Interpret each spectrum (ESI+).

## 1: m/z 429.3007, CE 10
[54.0528:3]
[75.8930:3]
[99.9857:3]
[150.9936:5]
[178.2281:7]
[234.2475:4]
[288.3400:6]
[327.8922:5]
[330.8278:5]
[334.3734:5]
[393.2797:21] <C27H37O2+>
[411.2901:32] <C27H39O3+>
[429.3018:100] <C27H41O4+ precursor>
Annotation: Best ion formula, uncertain: C27H41O4+.

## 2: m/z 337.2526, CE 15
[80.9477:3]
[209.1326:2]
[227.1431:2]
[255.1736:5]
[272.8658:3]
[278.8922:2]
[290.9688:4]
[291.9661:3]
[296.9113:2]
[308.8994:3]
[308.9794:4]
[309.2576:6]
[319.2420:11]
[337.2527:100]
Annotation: Best ion formula, uncertain: C24H33O+. The call may need more than this one scan.

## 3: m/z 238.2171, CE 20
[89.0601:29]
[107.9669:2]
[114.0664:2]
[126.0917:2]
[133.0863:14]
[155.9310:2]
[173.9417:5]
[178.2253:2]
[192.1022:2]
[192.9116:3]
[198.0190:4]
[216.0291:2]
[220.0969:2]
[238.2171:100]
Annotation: By mass alone: 126.0917 C7H12NO+. No formula scored well. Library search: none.

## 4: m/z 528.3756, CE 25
[57.0336:5] <C3H5O+>
[59.0494:49] <C3H7O+>
[80.9482:5]
[87.0444:100] <C4H7O2+>
[115.0755:8] <C6H11O2+>
[117.0914:25] <C6H13O2+>
[175.1331:12] <C9H19O3+>
[203.1278:7] <C10H19O4+>
[225.9561:5]
[233.1756:6] <C12H25O4+>
[316.3885:5]
[361.2044:5]
[411.4366:5]
[474.8995:5]
Annotation: Ion C25H54NO10+, likely [M+NH4]+ of C25H50O10; structure open.

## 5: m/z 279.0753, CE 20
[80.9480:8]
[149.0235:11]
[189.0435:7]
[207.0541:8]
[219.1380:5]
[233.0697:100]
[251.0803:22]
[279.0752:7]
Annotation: Likely metal adduct ion.

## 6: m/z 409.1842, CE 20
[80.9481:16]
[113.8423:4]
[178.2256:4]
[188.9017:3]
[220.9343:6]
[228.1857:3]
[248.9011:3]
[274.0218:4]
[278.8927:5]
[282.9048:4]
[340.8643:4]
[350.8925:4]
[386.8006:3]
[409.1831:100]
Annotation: Composition C16H34KO9+; not identified further. This ion alone may not settle the call.

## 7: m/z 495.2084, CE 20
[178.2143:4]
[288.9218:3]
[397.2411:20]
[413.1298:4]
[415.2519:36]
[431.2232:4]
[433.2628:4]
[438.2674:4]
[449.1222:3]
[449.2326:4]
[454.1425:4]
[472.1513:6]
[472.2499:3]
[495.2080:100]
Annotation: Neutral losses: SO3 to 415.2519. No formula scored well. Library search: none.

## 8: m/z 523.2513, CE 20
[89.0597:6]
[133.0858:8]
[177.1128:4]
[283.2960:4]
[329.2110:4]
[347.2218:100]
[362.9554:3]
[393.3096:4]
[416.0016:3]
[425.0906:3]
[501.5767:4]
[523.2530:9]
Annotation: By mass alone: 133.0858 C6H13O3+, 89.0597 C4H9O2+. Ranked ion formulas (unconfirmed): C25H40NaO10+ (score 0.16, explains 60%). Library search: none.

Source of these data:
Study organism: Homo sapiens
Study: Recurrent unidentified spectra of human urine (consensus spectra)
